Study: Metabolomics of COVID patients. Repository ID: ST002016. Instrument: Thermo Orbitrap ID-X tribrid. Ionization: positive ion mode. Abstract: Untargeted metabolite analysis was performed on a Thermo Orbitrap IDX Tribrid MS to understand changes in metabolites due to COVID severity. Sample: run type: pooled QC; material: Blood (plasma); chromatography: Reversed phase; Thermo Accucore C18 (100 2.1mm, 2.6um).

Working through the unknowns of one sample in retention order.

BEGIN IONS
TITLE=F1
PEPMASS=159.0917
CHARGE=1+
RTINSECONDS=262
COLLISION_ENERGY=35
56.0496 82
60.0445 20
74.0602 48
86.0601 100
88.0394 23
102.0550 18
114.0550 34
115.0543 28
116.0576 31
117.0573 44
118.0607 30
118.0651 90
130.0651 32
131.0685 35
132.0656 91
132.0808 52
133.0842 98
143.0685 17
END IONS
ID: Best ion formula, uncertain: C10H11N2+. Some main peaks are unassigned, so the spectrum may be mixed.

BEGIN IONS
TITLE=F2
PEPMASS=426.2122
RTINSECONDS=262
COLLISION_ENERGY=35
70.0651 3 C4H8N+
73.9315 2
84.0002 2
89.9120 3
250.1800 24 C15H24NO2+
426.2120 100 C21H32NO8+ (precursor)
END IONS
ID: Best ion formula, uncertain: C21H32NO8+. Confidence 0.68.

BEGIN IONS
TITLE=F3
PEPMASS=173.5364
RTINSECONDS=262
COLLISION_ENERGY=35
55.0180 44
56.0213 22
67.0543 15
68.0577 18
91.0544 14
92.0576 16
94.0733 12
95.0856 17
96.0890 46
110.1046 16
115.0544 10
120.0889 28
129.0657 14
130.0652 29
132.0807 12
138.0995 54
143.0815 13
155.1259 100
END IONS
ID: Not annotated. The spectrum may be mixed.

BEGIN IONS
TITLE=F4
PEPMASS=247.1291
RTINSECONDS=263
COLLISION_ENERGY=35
56.0498 6 C3H6N+
57.0702 4 C4H9+
60.0811 5 C3H10N+
70.0291 12 C3H4NO+
74.0240 14 C2H4NO2+
74.0604 7 C3H8NO+
85.0288 100 C4H5O2+
86.0321 44
86.0604 12 C4H8NO+
86.0968 50 C5H12N+
88.0396 6
102.0553 8 C4H8NO2+
114.0554 10 C5H8NO2+
132.0660 30 C5H10NO3+
132.1024 15 C6H14NO2+
160.0609 28 C6H10NO4+ (C4H9NO lost)
188.1006 8
201.1239 18 C9H17N2O3+ (CH2O2 lost)
END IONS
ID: Best ion formula, uncertain: C10H19N2O5+. Confidence 0.51. The spectrum may be mixed.

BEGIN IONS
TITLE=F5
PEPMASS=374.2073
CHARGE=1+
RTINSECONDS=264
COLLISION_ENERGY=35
118.0652 6 C8H8N+
119.0685 4
126.0914 13 C7H12NO+
132.0808 4
144.0809 6 C10H10N+
145.0842 5
146.0600 44 C9H8NO+
147.0634 22
154.0862 7 C8H12NO2+
159.0916 5 C10H11N2+
160.0950 3
170.0601 3
171.1128 3
188.0706 100 C11H10NO2+
189.0740 78
205.0973 26 C11H13N2O2+
206.1007 23
END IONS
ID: Likely formula C20H27N3O4 ([M+H]+, ion C20H28N3O4+). Confidence 0.85.

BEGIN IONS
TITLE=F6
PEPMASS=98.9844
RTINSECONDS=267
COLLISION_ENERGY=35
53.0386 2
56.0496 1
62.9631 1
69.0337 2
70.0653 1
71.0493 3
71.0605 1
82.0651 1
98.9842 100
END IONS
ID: Precursor loses 2 H2O to 62.9631.

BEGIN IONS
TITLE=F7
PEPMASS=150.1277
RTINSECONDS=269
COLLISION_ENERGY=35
55.9454 4
84.9598 5
86.0601 5
91.0543 100 C7H7+ (C3H9N lost)
117.9457 4
119.0855 8 C9H11+ (CH5N lost)
135.9563 2
150.1276 5 C10H16N+ (precursor)
END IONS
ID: Best ion formula, uncertain: C10H16N+. This spectrum alone may not be enough to confirm it. Confidence 0.84.

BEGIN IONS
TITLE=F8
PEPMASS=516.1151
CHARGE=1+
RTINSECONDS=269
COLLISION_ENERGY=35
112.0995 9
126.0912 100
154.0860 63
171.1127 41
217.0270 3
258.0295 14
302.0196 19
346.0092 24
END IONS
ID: Ranked ion formulas (unconfirmed): C16H28N3O12P2+ (100% of fragment height). Top candidate: [M+H]+ of C16H27N3O12P2. If C16H28N3O12P2+: main product ions: 346.0092 C8H14NO10P2+, 302.0196 C7H14NO8P2+, 171.1127 C8H15N2O2+, 154.0860 C8H12NO2+, 126.0912 C7H12NO+.

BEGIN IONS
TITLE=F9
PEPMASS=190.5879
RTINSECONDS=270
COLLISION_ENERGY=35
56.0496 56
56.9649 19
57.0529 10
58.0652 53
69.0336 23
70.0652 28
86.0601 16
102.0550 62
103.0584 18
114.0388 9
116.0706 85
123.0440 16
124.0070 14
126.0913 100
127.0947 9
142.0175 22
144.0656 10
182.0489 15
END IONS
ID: Unassigned. The spectrum may be mixed.

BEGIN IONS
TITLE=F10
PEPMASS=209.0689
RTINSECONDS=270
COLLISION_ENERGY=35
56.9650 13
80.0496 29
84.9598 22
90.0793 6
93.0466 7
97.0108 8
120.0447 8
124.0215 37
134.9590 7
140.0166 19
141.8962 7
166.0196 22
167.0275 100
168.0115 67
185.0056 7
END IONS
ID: Best ion formula, uncertain: C8H14KN2O2+. Another ion of the same compound would help confirm this.

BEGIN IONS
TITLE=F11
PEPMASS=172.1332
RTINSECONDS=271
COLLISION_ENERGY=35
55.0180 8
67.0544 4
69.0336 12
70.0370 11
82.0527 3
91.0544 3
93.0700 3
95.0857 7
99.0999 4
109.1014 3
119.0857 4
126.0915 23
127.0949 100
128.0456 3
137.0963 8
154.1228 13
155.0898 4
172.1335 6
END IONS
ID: The ion is C9H18NO2+. Some main peaks are unassigned, so the spectrum may be mixed.

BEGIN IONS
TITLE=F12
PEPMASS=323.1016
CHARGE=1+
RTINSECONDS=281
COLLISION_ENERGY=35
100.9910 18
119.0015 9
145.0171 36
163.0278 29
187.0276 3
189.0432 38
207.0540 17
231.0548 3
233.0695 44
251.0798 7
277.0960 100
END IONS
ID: Reads as metal adduct ion. Confidence 0.51.

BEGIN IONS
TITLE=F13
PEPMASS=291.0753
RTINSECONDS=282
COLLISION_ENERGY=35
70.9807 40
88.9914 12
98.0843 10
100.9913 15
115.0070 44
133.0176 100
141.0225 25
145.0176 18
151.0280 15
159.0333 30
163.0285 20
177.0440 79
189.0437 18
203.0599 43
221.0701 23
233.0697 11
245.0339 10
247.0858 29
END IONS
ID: Probably not a sample metabolite as such: calcium adduct ion, CaC10H19O7+. Confidence 0.53. The spectrum may be mixed.

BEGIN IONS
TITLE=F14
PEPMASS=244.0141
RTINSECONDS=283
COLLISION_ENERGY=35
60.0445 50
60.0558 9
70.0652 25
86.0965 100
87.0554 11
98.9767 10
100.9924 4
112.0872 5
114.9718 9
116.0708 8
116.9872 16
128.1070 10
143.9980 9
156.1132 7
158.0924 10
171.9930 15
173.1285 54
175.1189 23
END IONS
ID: Probably not a sample metabolite as such: iron adduct ion, FeC7H12N2O4+. This scan alone may not settle the call. Confidence 0.88. The spectrum may be mixed.

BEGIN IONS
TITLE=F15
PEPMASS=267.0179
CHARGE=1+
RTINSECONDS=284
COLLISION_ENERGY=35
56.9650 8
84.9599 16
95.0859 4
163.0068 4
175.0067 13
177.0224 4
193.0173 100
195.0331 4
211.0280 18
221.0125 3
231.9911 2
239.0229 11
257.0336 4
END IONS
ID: Reads as metal adduct ion. Confidence 0.89.

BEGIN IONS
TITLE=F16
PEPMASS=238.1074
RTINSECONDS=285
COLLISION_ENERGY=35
56.0496 8 C3H6N+
57.0530 5
91.0545 5 C7H7+
102.0549 9 C4H8NO2+
103.0542 10 C8H7+
103.0584 9
105.0699 16 C8H9+
107.0490 6 C7H7O+
117.0573 4
118.0651 11 C8H8N+
119.0729 15 C8H9N+•
120.0807 16 C8H10N+
129.0699 10 C10H9+
146.0963 100 C10H12N+ (C2H4O4 lost)
163.0678 4
174.1280 14
192.1018 79 C11H14NO2+ (CH2O2 lost)
220.1340 5
END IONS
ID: Tentatively 1-carboxyethylphenylalanine, CC(NC(Cc1ccccc1)C(=O)O)C(=O)O or a related isomer (C12H15NO4, [M+H]+). Confidence 0.63.
Candidates for C12H15NO4 [M+H]+, with the chance of each: 1-carboxyethylphenylalanine, CC(NC(Cc1ccccc1)C(=O)O)C(=O)O: 0.27; none of these: 0.73

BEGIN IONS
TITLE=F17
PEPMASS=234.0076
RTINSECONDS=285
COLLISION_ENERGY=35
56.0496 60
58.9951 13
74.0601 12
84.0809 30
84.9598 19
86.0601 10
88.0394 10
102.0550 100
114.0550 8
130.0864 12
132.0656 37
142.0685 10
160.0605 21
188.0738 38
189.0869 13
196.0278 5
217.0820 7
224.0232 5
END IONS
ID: Low-mass fragments fit 114.0550 C5H8NO2+, 88.0394 C3H6NO2+, 56.0496 C3H6N+.

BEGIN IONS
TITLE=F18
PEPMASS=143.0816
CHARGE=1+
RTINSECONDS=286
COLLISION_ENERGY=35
54.0339 11 C3H4N+ (C3H7NO2 lost)
55.0180 6 C3H3O+ (C3H8N2O lost)
55.0543 13 C4H7+ (C2H4N2O2 lost)
56.0496 100 C3H6N+ (C3H5NO2 lost)
58.0653 9 C3H8N+ (C3H3NO2 lost)
69.0336 17 C4H5O+ (C2H6N2O lost)
70.0652 59 C4H8N+ (C2H3NO2 lost)
71.0606 4 C3H7N2+ (C3H4O2 lost)
72.0809 5 C4H10N+ (C2HNO2 lost)
82.0655 5 C5H8N+ (CH3NO2 lost)
83.0604 11 C4H7N2+ (C2H4O2 lost)
84.0683 24
92.9498 5
97.0285 4 C5H5O2+ (CH6N2 lost)
99.0917 11 C5H11N2+ (CO2 lost)
100.0396 4 C4H6NO2+ (C2H5N lost)
125.0236 5
143.0814 24 C6H11N2O2+ (precursor)
END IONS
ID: Tentatively 1,5,6,7,8,8a-hexahydro-[1,3]oxazolo[3,4-a]pyrazin-3-one, O=C1OCC2CNCCN12 or a related isomer (C6H10N2O2, [M+H]+). Confidence 0.52.
Candidates for C6H10N2O2 [M+H]+, with the chance of each: 1,5,6,7,8,8a-hexahydro-[1,3]oxazolo[3,4-a]pyrazin-3-one, O=C1OCC2CNCCN12: 0.21; none of these: 0.79

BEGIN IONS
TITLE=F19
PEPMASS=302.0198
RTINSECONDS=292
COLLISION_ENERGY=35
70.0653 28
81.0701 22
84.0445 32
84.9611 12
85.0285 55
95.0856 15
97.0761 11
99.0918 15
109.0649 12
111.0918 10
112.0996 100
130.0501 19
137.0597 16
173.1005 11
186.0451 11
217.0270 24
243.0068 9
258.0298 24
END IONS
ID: Precursor loses CO2 to 258.0298. Low-mass fragments fit 130.0501 C5H8NO3+, 99.0918 C5H11N2+, 97.0761 C5H9N2+, 95.0856 C7H11+, 85.0285 C4H5O2+, 84.0445 C4H6NO+, 81.0701 C6H9+, 70.0653 C4H8N+.

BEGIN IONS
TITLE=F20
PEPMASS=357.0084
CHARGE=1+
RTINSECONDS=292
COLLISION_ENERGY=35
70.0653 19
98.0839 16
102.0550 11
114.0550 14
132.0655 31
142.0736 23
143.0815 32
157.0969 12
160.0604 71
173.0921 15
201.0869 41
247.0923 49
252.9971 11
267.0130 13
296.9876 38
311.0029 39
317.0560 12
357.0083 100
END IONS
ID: Precursor loses CH2O2 to 311.0029, C2H4O2 to 296.9876. Low-mass fragments fit 143.0815 C6H11N2O2+, 132.0655 C5H10NO3+, 114.0550 C5H8NO2+, 102.0550 C4H8NO2+, 70.0653 C4H8N+.

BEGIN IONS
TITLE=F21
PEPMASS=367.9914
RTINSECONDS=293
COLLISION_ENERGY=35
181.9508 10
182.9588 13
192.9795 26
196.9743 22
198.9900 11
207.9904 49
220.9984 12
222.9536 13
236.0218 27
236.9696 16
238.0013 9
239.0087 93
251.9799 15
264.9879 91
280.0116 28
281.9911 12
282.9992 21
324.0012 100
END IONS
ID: Probably not a sample metabolite as such: iron adduct ion, FeC9H14NO11+. Confidence 0.84.

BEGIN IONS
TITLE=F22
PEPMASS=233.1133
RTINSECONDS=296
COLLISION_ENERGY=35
56.0495 29 C3H6N+
58.0653 12 C3H8N+
60.0446 11 C2H6NO+
70.0651 18 C4H8N+
74.0601 18 C3H8NO+
84.0808 37 C5H10N+
86.0601 28 C4H8NO+
88.0393 16 C3H6NO2+
98.0838 33
102.0549 24 C4H8NO2+
114.0548 26 C5H8NO2+
116.0706 12 C5H10NO2+
130.0497 35 C5H8NO3+
132.0655 100 C5H10NO3+
143.0813 39 C6H11N2O2+ (C3H6O3 lost)
160.0602 62 C6H10NO4+ (C3H7NO lost)
172.9519 18
201.0871 24 C8H13N2O4+ (CH4O lost)
END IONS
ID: Best ion formula, uncertain: C9H17N2O5+. Confidence 0.78.

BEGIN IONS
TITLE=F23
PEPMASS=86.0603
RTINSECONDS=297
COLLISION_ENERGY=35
56.0499 11 C3H6N+ (CH2O lost)
56.9651 15
57.0574 5
58.0654 11 C3H8N+ (CO lost)
64.9900 5
69.0339 6 C4H5O+ (NH3 lost)
69.0703 7
70.0291 6 C3H4NO+ (CH4 lost)
74.9447 7
86.0604 100 C4H8NO+ (precursor)
END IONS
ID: Likely formula C4H7NO ([M+H]+, ion C4H8NO+). Confidence 0.92. The spectrum may be mixed.

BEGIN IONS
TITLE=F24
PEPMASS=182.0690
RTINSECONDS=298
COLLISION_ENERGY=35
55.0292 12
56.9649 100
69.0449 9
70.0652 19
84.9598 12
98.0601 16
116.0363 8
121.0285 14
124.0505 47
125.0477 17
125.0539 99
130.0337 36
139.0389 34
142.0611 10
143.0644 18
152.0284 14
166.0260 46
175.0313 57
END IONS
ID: Low-mass fragments fit 139.0389 C7H7O3+, 124.0505 C5H6N3O+, 70.0652 C4H8N+, 69.0449 C3H5N2+, 55.0292 C2H3N2+. The spectrum may be mixed.

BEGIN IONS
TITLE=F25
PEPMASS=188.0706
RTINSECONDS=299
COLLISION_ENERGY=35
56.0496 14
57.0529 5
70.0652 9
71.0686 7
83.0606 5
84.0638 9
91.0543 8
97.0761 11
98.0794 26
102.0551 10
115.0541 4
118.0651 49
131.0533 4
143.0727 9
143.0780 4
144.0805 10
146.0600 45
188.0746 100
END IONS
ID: Precursor loses C2H2O to 146.0600. Low-mass fragments fit 144.0805 C10H10N+, 118.0651 C8H8N+, 115.0541 C9H7+, 97.0761 C5H9N2+, 91.0543 C7H7+, 83.0606 C4H7N2+, 56.0496 C3H6N+. The spectrum may be mixed.
